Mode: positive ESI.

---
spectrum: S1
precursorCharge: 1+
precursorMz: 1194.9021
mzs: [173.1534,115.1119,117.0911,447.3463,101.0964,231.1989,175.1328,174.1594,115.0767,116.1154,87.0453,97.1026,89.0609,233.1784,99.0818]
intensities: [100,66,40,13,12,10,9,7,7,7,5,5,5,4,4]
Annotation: Small ions: 117.0911 C6H13O2+, 115.1119 C7H15O+, 101.0964 C6H13O+. No confident formula. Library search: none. Retention 399 s.

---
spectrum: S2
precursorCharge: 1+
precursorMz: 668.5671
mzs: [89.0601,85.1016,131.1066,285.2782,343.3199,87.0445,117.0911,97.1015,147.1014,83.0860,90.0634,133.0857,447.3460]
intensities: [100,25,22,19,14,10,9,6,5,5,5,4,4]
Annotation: Best ion formula, uncertain: C36H78NO9+. Retention 386 s.
Annotated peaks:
343.3199 C21H43O3+
285.2782 C18H37O2+
147.1014 C7H15O3+
131.1066 C7H15O2+
117.0911 C6H13O2+
97.1015 C7H13+
87.0445 C4H7O2+
85.1016 C6H13+
83.0860 C6H11+

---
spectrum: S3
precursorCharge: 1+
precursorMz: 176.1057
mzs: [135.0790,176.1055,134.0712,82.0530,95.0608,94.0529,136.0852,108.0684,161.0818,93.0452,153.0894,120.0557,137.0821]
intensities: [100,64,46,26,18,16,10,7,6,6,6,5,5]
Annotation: Small ions: 134.0712 C7H8N3+. No confident formula. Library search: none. Retention 390 s.

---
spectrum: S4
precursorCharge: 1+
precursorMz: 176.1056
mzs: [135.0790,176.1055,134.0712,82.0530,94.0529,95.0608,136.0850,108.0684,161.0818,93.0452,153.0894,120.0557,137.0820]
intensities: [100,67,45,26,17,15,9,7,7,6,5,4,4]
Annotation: Small ions: 134.0712 C7H8N3+. No confident formula. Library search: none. Retention 395 s.

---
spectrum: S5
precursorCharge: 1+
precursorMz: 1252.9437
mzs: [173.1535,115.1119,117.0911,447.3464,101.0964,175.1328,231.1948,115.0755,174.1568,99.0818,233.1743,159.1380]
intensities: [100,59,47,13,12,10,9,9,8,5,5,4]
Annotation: Small ions: 117.0911 C6H13O2+, 115.1119 C7H15O+, 115.0755 C6H11O2+, 101.0964 C6H13O+. No confident formula. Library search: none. Retention 403 s.

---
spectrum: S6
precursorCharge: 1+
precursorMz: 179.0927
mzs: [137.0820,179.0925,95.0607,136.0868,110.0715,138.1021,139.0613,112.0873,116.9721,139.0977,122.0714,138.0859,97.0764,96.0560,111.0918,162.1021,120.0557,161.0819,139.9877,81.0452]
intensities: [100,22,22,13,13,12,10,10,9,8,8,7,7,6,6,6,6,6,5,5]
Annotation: C8H11N4O+; most likely C8H10N4O as [M+H]+. No structure assigned. Retention 401 s.
Annotated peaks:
179.0925 precursor
161.0819 C8H9N4+ loss of H2O
139.0613 C5H7N4O+ loss of C3H4
137.0820 C6H9N4+ loss of C2H2O
136.0868 C7H10N3+ loss of HNCO
122.0714 C6H8N3+ loss of C2H3NO
120.0557 C6H6N3+ loss of C2H5NO
112.0873 C5H10N3+ loss of C3HNO
111.0918 C6H11N2+ loss of C2N2O
110.0715 C5H8N3+ loss of C3H3NO
97.0764 C5H9N2+ loss of C3H2N2O
96.0560 C4H6N3+ loss of C4H5NO
95.0607 C5H7N2+ loss of C3H4N2O
81.0452 C4H5N2+ loss of C4H6N2O

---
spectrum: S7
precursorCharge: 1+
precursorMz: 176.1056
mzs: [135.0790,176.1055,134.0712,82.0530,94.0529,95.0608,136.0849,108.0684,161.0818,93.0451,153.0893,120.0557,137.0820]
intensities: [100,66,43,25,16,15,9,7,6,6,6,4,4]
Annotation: Small ions: 134.0712 C7H8N3+. No confident formula. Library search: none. Retention 405 s.

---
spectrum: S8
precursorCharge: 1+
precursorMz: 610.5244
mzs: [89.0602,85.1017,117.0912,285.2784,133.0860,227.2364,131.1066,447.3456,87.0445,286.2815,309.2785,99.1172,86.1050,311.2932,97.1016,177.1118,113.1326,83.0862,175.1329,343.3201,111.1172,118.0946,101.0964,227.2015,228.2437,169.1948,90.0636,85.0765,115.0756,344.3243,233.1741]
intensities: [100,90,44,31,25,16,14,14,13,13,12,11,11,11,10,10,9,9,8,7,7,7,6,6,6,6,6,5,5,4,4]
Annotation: Best ion formula, uncertain: C33H72NO8+. Retention 384 s.
Structure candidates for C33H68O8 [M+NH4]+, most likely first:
CCCCCCCCCCCCCCOCC(C)OCC(C)OCC(C)OCC(C)OCC(C)OCCOCCO 11%
CCCCCCCCCCCCCCOCCOCCOC(C)COC(C)COC(C)COC(C)COC(C)CO (in silico) 3%
none of these 86%
Annotated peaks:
309.2785 C20H37O2+
285.2784 C18H37O2+
233.1741 C12H25O4+
227.2364 C15H31O+
227.2015 C14H27O2+
175.1329 C9H19O3+
169.1948 C12H25+
131.1066 C7H15O2+
117.0912 C6H13O2+
115.0756 C6H11O2+
113.1326 C8H17+
111.1172 C8H15+
101.0964 C6H13O+
99.1172 C7H15+
97.1016 C7H13+
87.0445 C4H7O2+
85.1017 C6H13+
83.0862 C6H11+

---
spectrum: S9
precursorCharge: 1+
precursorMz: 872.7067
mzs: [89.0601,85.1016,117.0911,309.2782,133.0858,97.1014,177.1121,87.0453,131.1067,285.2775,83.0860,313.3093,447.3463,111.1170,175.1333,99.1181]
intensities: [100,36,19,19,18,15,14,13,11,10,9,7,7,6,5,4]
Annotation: C46H98NO13+; most likely C46H94O13 as [M+NH4]+. No structure assigned. Likely class: Organooxygen compounds. Retention 402 s.
Structure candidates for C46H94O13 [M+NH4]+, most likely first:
CCCCCCCCCCCCCCCCOCCOCCOCCOCCOCCOCCOCCOCCOCCOCCOCCOCCOCCCCCC 8%
CCCCCCCCCCCCCCCCOCC(C)OCC(C)OCC(C)OCC(C)OCC(C)OCC(C)OCCOCCOCCOCCOCCOCCO (in silico) 4%
none of these 88%
Annotated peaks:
447.3463 C28H47O4+
313.3093 C20H41O2+
309.2782 C20H37O2+
175.1333 C9H19O3+
131.1067 C7H15O2+
117.0911 C6H13O2+
111.1170 C8H15+
97.1014 C7H13+
85.1016 C6H13+
83.0860 C6H11+

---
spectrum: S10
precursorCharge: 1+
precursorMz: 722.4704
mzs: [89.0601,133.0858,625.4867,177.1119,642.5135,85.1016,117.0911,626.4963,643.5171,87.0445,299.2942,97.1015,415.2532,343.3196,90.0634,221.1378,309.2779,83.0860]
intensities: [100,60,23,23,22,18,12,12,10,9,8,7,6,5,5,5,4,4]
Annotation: Mass differences fit SO3 to 642.5135. Small ions: 117.0911 C6H13O2+, 97.1015 C7H13+, 89.0601 C4H9O2+, 87.0445 C4H7O2+, 85.1016 C6H13+. Often a marker: 89.0601 (polyethylene glycol unit); isomers are possible. Ranked ion formulas (unconfirmed): C38H70NNaO8P+, score 0.12. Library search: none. Retention 387 s.

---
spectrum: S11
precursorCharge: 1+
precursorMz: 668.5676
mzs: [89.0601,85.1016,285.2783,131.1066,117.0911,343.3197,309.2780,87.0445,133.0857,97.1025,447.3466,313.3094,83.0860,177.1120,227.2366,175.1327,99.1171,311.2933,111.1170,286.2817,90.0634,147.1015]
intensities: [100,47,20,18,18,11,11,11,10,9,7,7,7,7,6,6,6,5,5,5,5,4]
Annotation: Best ion formula, uncertain: C36H78NO9+. Retention 391 s.
Annotated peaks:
343.3197 C21H43O3+
313.3094 C20H41O2+
311.2933 C20H39O2+
309.2780 C20H37O2+
285.2783 C18H37O2+
227.2366 C15H31O+
175.1327 C9H19O3+
147.1015 C7H15O3+
131.1066 C7H15O2+
117.0911 C6H13O2+
111.1170 C8H15+
99.1171 C7H15+
87.0445 C4H7O2+
85.1016 C6H13+
83.0860 C6H11+

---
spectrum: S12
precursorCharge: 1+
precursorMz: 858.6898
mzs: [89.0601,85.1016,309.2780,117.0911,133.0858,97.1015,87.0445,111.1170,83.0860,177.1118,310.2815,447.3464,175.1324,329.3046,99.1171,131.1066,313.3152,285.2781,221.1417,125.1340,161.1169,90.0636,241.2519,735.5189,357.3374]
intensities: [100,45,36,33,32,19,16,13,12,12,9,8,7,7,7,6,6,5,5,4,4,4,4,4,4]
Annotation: Best ion formula, uncertain: C45H96NO13+. A better scan would help confirm this. Retention 391 s.
Annotated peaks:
447.3464 C28H47O4+
357.3374 C22H45O3+
329.3046 C20H41O3+
309.2780 C20H37O2+
285.2781 C18H37O2+
241.2519 C16H33O+
175.1324 C9H19O3+
161.1169 C8H17O3+
131.1066 C7H15O2+
117.0911 C6H13O2+
111.1170 C8H15+
99.1171 C7H15+
97.1015 C7H13+
87.0445 C4H7O2+
85.1016 C6H13+
83.0860 C6H11+

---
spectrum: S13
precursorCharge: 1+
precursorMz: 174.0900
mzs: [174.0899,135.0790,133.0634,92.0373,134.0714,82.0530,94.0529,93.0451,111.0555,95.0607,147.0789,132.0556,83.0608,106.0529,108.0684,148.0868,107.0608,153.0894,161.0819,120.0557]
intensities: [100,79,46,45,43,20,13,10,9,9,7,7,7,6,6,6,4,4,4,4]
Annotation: Small ions: 134.0714 C7H8N3+, 132.0556 C7H6N3+, 107.0608 C6H7N2+, 95.0607 C5H7N2+. No confident formula. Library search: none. Retention 399 s.

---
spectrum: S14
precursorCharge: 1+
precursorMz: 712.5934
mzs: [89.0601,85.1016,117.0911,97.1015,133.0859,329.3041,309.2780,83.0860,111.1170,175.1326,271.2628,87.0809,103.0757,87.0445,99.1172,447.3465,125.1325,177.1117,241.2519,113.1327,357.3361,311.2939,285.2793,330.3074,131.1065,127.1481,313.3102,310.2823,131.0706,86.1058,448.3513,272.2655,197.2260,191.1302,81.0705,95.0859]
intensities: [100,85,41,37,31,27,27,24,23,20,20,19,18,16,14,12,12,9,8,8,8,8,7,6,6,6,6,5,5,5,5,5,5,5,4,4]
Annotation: C38H82NO10+; most likely C38H78O10 as [M+NH4]+. No structure assigned. Retention 389 s.
Structure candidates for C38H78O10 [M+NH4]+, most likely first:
CCCCCCCCCCCCCCOCCOCCOCCOC(C)COC(C)COC(C)COC(C)COC(C)COC(C)CO (in silico) 8%
CCCCCCCCCCCCCCOCC(C)OCC(C)OCC(C)OCC(C)OCC(C)OCC(C)OCCOCCOCCO 6%
none of these 86%
Annotated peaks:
357.3361 C22H45O3+
329.3041 C20H41O3+
313.3102 C20H41O2+
311.2939 C20H39O2+
309.2780 C20H37O2+
285.2793 C18H37O2+
271.2628 C17H35O2+
241.2519 C16H33O+
197.2260 C14H29+
175.1326 C9H19O3+
131.1065 C7H15O2+
131.0706 C6H11O3+
127.1481 C9H19+
125.1325 C9H17+
117.0911 C6H13O2+
113.1327 C8H17+
111.1170 C8H15+
103.0757 C5H11O2+
99.1172 C7H15+
97.1015 C7H13+
95.0859 C7H11+
87.0809 C5H11O+
87.0445 C4H7O2+
85.1016 C6H13+
83.0860 C6H11+
81.0705 C6H9+

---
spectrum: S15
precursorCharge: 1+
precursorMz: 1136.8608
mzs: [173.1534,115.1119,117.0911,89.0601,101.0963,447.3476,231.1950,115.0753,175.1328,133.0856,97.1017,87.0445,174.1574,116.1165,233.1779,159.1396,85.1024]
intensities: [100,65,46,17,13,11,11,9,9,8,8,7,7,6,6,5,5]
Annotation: Small ions: 117.0911 C6H13O2+, 115.1119 C7H15O+, 115.0753 C6H11O2+, 101.0963 C6H13O+, 97.1017 C7H13+, 89.0601 C4H9O2+, 87.0445 C4H7O2+. Often a marker: 89.0601 (polyethylene glycol unit); isomers are possible. No confident formula. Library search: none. Retention 389 s.

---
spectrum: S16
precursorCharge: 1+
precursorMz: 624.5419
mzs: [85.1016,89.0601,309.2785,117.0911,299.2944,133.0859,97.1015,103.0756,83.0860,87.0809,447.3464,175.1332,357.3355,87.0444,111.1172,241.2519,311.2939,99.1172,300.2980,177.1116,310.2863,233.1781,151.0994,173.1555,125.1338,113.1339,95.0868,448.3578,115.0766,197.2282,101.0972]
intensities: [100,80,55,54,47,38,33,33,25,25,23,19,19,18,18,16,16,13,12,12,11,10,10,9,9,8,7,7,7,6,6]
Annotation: C34H74NO8+; most likely C34H70O8 as [M+NH4]+. No structure assigned. A better scan would help confirm this. Retention 396 s.
Structure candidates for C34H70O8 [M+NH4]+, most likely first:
CCCCCCCCCCOCCOCCOCCOCCOCCOCCOCCOCCCCCCCCCC 38%
none of these 62%
Annotated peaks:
311.2939 C20H39O2+
309.2785 C20H37O2+
299.2944 C19H39O2+
241.2519 C16H33O+
233.1781 C15H23NO+•
175.1332 C9H19O3+
117.0911 C6H13O2+
111.1172 C8H15+
103.0756 C5H11O2+
99.1172 C7H15+
97.1015 C7H13+
87.0809 C5H11O+
87.0444 C4H7O2+
85.1016 C6H13+
83.0860 C6H11+

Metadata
Listed for the study as a whole: Homo sapiens, environmental samples
Mass spectrometer: Orbitrap (Q-Exactive)
Study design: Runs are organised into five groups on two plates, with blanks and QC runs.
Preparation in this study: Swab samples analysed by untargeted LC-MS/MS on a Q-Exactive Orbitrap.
Sample: material: swab
Repository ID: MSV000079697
